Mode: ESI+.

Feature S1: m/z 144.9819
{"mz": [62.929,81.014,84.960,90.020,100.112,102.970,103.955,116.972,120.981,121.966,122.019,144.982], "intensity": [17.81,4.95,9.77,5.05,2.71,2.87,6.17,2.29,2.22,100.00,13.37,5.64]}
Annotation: Likely inorganic or metal-containing ion. Estimated probability 0.80. Retention 416 s.

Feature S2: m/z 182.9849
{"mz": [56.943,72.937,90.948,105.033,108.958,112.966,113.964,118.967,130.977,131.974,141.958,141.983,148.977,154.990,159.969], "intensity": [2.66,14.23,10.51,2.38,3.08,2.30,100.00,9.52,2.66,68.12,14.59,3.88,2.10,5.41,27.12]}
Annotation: Likely inorganic or metal-containing ion. Estimated probability 0.80. Retention 406 s.

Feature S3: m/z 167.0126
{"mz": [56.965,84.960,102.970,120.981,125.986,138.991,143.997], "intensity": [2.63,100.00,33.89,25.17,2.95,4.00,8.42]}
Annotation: Likely inorganic or metal-containing ion. Estimated probability 0.80. Retention 416 s.

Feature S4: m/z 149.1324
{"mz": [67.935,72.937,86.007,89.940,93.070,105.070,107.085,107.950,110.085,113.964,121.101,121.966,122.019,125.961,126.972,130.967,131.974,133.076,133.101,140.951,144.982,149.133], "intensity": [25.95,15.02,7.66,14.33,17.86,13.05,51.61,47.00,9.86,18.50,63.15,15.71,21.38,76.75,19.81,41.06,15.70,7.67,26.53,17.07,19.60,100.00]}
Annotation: Ion formula probably C11H17+. Retention 414 s.

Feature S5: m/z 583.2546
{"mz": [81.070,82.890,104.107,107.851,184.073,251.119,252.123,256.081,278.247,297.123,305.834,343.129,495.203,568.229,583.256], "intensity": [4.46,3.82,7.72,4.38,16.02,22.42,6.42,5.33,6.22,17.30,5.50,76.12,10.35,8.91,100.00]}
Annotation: Ion formula probably C33H35N4O6+. Estimated probability 0.62. Retention 415 s.
Chance of each structure for C33H34N4O6 [M+H]+: C=CC1=C(C)C(=O)NC1=Cc1[nH]c(C=c2[nH]c(=CC3=NC(=O)C(C)=C3CCC(=O)O)c(CCC(=O)O)c2C)c(C=C)c1C, p=16% | C=CC1=C(C)C(=O)NC1=CC1=NC2=Cc3c(C)c(CCC(=O)O)c(C=C4NC(=O)C(C)=C4CCC(=O)O)n3CCC2=C1C, p=9% | C=CC1=C(C)C(=Cc2[nH]c(C=c3[nH]c(=CC4=NC(=O)C(C)=C4CCC(=O)O)c(CCC(=O)O)c3C)c(C)c2C=C)NC1=O (in silico), p=3% | not listed, p=72%
Peaks: 81.070 = C6H9+ | 104.107 = C5H14NO+ | 184.073 = C9H12O4+• | 251.119 = C16H15N2O+ | 256.081 = C11H14NO6+ | 297.123 = C17H17N2O3+ | 343.129 = C18H19N2O5+ | 495.203 = C29H27N4O4+ loss of C4H8O2 | 568.229 = C32H32N4O6+• | 583.256 = C33H35N4O6+ precursor

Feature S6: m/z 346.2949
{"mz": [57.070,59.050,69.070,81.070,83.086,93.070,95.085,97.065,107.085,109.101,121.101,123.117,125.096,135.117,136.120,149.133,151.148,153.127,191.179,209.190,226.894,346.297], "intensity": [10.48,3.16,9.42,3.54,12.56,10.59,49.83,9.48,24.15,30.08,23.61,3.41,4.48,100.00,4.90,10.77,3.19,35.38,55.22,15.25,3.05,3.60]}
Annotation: C19H40NO4+; most likely C19H36O4 as [M+NH4]+. No structure assigned. Estimated probability 0.73. Retention 412 s.
Peaks: 57.070 = C4H9+ | 69.070 = C5H9+ | 83.086 = C6H11+ | 93.070 = C7H9+ | 95.085 = C7H11+ | 97.065 = C6H9O+ | 107.085 = C8H11+ | 109.101 = C8H13+ | 121.101 = C9H13+ | 125.096 = C8H13O+ | 135.117 = C10H15+ | 149.133 = C11H17+ | 153.127 = C10H17O+ | 346.297 = C19H40NO4+ precursor

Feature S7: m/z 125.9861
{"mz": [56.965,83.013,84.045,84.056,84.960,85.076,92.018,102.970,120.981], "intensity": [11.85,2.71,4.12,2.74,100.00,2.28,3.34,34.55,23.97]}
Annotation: Probably not a sample metabolite as such: calcium adduct ion, CaC3H4NO2+. Estimated probability 0.65. Retention 406 s.

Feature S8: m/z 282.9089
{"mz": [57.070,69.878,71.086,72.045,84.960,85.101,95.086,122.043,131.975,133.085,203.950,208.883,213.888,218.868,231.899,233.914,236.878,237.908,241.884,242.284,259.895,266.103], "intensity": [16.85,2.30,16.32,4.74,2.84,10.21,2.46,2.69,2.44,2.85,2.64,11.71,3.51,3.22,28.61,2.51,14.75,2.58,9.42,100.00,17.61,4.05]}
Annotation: By mass alone: 71.086 C5H11+, 57.070 C4H9+. No formula scored well. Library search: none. Retention 414 s.

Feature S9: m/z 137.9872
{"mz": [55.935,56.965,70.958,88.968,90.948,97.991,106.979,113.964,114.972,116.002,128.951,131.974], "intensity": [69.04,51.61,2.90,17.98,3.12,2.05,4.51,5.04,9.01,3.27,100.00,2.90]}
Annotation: Likely inorganic or metal-containing ion. Estimated probability 0.80. Retention 411 s.

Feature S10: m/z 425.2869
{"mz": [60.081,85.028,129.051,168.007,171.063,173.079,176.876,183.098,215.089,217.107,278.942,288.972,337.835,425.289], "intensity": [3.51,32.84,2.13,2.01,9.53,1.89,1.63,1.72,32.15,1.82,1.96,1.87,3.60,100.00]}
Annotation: C22H42NaO6+; most likely C22H42O6 as [M+Na]+. No structure assigned. This scan alone may not settle the call. Estimated probability 0.70. Retention 417 s.
Peaks: 85.028 = C4H5O2+ | 171.063 = C6H12NaO4+ | 173.079 = C6H14NaO4+ | 183.098 = C8H16NaO3+ | 215.089 = C8H16NaO5+ | 217.107 = C10H17O5+ | 425.289 = C22H42NaO6+ precursor

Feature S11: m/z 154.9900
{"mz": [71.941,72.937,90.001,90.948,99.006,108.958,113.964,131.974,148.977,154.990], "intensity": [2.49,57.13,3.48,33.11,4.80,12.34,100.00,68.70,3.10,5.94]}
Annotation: Likely inorganic or metal-containing ion. Estimated probability 0.80. Retention 417 s.

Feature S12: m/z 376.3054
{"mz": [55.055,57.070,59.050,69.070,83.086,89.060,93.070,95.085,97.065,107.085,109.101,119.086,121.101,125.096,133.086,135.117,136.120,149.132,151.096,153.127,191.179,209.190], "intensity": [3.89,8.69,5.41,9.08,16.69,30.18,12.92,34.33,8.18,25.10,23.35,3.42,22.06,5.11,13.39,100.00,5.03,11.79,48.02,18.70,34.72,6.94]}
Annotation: C20H42NO5+; most likely C20H38O5 as [M+NH4]+. No structure assigned. Estimated probability 0.89. Retention 415 s.
Peaks: 57.070 = C4H9+ | 59.050 = C3H7O+ | 69.070 = C5H9+ | 83.086 = C6H11+ | 93.070 = C7H9+ | 95.085 = C7H11+ | 97.065 = C6H9O+ | 107.085 = C8H11+ | 109.101 = C8H13+ | 121.101 = C9H13+ | 125.096 = C8H13O+ | 135.117 = C10H15+ | 149.132 = C11H17+ | 151.096 = C6H15O4+ | 153.127 = C10H17O+ | 191.179 = C14H23+

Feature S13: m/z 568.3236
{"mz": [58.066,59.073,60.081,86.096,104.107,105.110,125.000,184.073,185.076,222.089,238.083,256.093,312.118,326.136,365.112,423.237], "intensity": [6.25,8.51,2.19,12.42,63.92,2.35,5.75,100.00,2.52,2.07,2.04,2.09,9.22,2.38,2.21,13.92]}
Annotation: Tentatively the lipid PC 18:1;O2 (C26H50NO10P, [M+H]+). Estimated probability 0.66. Retention 407 s.
Peaks: 58.066 = C3H8N+ | 86.096 = C5H12N+ | 104.107 = C5H14NO+ | 125.000 = C2H6O4P+ | 184.073 = C5H15NO4P+ | 423.237 = C23H35O7+

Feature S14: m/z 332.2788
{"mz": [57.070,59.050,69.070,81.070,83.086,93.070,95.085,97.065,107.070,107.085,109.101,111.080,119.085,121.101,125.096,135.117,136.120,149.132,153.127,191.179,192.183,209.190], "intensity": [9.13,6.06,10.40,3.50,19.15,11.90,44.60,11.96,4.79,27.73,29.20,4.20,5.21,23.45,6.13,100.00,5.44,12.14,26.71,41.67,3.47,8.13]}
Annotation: C18H38NO4+; most likely C18H34O4 as [M+NH4]+. No structure assigned. Estimated probability 0.89. Retention 411 s.
Chance of each structure for C18H34O4 [M+NH4]+: CC(C)CC(C)(C#CC(C)(CC(C)C)OCCO)OCCO, p=29% | not listed, p=71%
Peaks: 57.070 = C4H9+ | 59.050 = C3H7O+ | 69.070 = C5H9+ | 83.086 = C6H11+ | 93.070 = C7H9+ | 95.085 = C7H11+ | 97.065 = C6H9O+ | 107.070 = C4H11O3+ | 107.085 = C8H11+ | 109.101 = C8H13+ | 111.080 = C7H11O+ | 119.085 = C9H11+ | 121.101 = C9H13+ | 125.096 = C8H13O+ | 135.117 = C10H15+ | 149.132 = C11H17+ | 153.127 = C10H17O+

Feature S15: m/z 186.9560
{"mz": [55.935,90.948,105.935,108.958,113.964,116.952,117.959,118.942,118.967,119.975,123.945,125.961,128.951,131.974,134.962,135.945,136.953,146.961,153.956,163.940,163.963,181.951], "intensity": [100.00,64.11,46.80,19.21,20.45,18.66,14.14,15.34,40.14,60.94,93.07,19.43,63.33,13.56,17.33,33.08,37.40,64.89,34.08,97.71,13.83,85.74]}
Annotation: Likely inorganic or metal-containing ion. Estimated probability 0.80. Retention 410 s.

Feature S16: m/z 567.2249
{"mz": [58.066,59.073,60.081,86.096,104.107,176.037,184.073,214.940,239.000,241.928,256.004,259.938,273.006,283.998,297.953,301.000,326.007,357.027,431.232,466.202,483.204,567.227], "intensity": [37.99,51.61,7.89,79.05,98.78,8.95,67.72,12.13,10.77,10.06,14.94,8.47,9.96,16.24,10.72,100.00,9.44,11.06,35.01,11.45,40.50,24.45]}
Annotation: By mass alone: 104.107 C5H14NO+, 86.096 C5H12N+, 60.081 C3H10N+, 58.066 C3H8N+. Often a marker: 104.107 (choline); isomers are possible. No formula scored well. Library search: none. Retention 410 s.

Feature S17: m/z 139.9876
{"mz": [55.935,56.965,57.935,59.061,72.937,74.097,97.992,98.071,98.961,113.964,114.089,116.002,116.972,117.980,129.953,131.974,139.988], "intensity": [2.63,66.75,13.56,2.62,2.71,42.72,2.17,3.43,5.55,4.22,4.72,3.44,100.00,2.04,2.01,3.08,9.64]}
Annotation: Likely inorganic or metal-containing ion. Estimated probability 0.80. Retention 409 s.

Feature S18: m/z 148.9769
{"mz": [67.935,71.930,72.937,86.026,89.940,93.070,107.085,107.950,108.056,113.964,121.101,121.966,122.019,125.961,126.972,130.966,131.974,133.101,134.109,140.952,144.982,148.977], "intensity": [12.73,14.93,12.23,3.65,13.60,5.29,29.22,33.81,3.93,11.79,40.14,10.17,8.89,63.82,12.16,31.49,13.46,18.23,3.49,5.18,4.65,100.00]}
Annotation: Likely inorganic or metal-containing ion. Estimated probability 0.80. Retention 413 s.

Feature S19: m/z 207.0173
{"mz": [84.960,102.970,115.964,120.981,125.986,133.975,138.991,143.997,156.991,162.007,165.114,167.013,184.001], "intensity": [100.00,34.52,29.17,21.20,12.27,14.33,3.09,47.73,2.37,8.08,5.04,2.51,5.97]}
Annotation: Likely inorganic or metal-containing ion. Estimated probability 0.80. Retention 413 s.

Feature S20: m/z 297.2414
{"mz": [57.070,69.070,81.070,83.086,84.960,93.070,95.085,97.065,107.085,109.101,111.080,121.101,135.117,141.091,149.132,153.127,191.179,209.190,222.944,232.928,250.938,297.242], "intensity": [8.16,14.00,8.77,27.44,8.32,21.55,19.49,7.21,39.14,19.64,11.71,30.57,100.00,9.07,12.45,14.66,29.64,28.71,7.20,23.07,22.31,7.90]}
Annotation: Ion formula probably C18H33O3+. Estimated probability 0.65. Retention 411 s.
Peaks: 57.070 = C4H9+ | 69.070 = C5H9+ | 81.070 = C6H9+ | 83.086 = C6H11+ | 93.070 = C7H9+ | 95.085 = C7H11+ | 97.065 = C6H9O+ | 107.085 = C8H11+ | 109.101 = C8H13+ | 111.080 = C7H11O+ | 121.101 = C9H13+ | 135.117 = C10H15+ | 141.091 = C8H13O2+ | 149.132 = C11H17+ | 153.127 = C10H17O+ | 191.179 = C14H23+ | 209.190 = C14H25O+ loss of C4H8O2 | 297.242 = C18H33O3+ precursor

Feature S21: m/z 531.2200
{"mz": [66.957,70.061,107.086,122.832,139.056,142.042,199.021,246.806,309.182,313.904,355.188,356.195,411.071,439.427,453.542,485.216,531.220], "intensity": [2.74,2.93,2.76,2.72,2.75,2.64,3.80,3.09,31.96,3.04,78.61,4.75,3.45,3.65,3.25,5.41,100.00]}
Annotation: C26H36NaO10+; most likely C26H36O10 as [M+Na]+. No structure assigned. Estimated probability 0.87. Retention 406 s.
Peaks: 199.021 = C6H8NaO6+ | 309.182 = C19H26NaO2+ | 355.188 = C20H28NaO4+ | 485.216 = C25H34NaO8+ loss of CH2O2 | 531.220 = C26H36NaO10+ precursor

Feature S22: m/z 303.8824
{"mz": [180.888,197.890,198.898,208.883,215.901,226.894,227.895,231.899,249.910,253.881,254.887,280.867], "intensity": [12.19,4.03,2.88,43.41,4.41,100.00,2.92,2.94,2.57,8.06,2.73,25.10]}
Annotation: Likely inorganic or metal-containing ion. Estimated probability 0.80. Retention 414 s.

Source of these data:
Organism: Homo sapiens
Acquired on: Q Exactive
Preparation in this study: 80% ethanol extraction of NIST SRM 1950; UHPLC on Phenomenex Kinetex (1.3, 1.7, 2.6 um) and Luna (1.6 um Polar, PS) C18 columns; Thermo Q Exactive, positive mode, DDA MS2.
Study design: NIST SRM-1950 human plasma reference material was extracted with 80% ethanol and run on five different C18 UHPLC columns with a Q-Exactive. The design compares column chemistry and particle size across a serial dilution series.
Sample: material: serum (NIST SRM 1950); dose: dilution factor 1; extract: 80% ethanol; method: Luna 1.6 um C18 PS
Title: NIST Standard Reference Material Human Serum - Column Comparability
Keywords: GNPS, NIST, Serum, Chromatography
MassIVE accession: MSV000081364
